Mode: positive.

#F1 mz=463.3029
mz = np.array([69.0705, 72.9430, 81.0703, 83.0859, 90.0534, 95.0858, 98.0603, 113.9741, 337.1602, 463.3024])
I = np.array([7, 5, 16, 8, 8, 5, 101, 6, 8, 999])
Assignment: Fragments with one fitting formula: 98.0603 C5H8NO+, 95.0858 C7H11+, 83.0859 C6H11+. It comes off at 3196 s.

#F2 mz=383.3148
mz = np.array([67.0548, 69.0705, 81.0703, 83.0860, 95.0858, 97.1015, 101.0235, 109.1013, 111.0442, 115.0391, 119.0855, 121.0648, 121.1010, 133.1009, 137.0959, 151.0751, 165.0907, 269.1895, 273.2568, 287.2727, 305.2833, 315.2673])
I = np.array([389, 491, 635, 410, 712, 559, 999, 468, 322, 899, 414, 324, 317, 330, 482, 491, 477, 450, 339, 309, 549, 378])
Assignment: Fragments with one fitting formula: 137.0959 C9H13O+, 133.1009 C10H13+, 121.0648 C8H9O+, 119.0855 C9H11+, 115.0391 C5H7O3+, 111.0442 C6H7O2+, 109.1013 C8H13+, 101.0235 C4H5O3+, 97.1015 C7H13+, 95.0858 C7H11+. It comes off at 3245 s.

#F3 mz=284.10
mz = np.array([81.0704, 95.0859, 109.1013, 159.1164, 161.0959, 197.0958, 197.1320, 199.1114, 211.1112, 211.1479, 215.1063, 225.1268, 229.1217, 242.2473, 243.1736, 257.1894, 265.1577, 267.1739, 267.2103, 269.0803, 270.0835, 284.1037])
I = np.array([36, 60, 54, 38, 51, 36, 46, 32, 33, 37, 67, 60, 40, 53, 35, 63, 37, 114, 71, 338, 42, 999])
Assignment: Fragments with one fitting formula: 109.1013 C8H13+, 95.0859 C7H11+. It comes off at 3196 s.

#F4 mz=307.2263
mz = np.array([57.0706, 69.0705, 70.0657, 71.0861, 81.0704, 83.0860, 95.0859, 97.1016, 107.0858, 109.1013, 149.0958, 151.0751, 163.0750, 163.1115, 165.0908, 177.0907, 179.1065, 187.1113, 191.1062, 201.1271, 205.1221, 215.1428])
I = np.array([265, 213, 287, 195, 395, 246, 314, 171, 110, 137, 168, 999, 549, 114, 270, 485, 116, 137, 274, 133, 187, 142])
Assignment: Fragments with one fitting formula: 165.0908 C10H13O2+, 163.1115 C11H15O+, 151.0751 C9H11O2+, 149.0958 C10H13O+, 109.1013 C8H13+, 107.0858 C8H11+, 97.1016 C7H13+, 95.0859 C7H11+. It comes off at 3201 s.

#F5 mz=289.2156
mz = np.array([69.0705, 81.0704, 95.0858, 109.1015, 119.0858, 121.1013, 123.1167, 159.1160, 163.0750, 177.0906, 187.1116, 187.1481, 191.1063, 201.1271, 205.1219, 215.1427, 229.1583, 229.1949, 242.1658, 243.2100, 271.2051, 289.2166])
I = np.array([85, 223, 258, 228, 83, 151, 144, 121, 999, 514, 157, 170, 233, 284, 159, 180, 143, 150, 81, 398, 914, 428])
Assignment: Fragments with one fitting formula: 123.1167 C9H15+, 119.0858 C9H11+, 109.1015 C8H13+, 95.0858 C7H11+. It comes off at 3202 s.

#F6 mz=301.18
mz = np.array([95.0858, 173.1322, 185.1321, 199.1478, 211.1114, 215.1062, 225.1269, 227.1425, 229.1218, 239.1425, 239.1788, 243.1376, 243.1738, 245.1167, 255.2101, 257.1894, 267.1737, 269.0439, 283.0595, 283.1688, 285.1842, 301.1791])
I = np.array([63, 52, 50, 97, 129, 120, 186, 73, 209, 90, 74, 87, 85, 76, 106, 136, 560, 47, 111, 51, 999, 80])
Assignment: Fragments with one fitting formula: 173.1322 C13H17+, 95.0858 C7H11+. It comes off at 3211 s.

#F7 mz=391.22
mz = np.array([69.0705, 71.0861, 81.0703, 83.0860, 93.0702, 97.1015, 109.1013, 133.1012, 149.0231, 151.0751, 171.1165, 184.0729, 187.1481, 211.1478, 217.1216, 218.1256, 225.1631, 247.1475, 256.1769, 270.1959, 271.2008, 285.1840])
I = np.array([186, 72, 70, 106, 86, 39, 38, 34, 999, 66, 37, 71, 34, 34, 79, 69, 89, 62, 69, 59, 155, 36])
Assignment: Fragments with one fitting formula: 151.0751 C9H11O2+, 93.0702 C7H9+. It comes off at 3211 s.

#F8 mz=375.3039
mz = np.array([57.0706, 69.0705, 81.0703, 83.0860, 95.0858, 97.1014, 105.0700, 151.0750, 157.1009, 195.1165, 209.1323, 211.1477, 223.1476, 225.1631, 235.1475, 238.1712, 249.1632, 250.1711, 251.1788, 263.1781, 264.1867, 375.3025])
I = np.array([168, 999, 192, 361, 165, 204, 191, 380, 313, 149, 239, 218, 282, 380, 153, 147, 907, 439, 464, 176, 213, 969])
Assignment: Fragments with one fitting formula: 157.1009 C12H13+, 105.0700 C8H9+, 97.1014 C7H13+, 95.0858 C7H11+. It comes off at 3208 s.

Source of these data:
Species: Aspergillus wentii
Acquired on: Q Exactive
Dataset: FAC-MS A terreus
MassIVE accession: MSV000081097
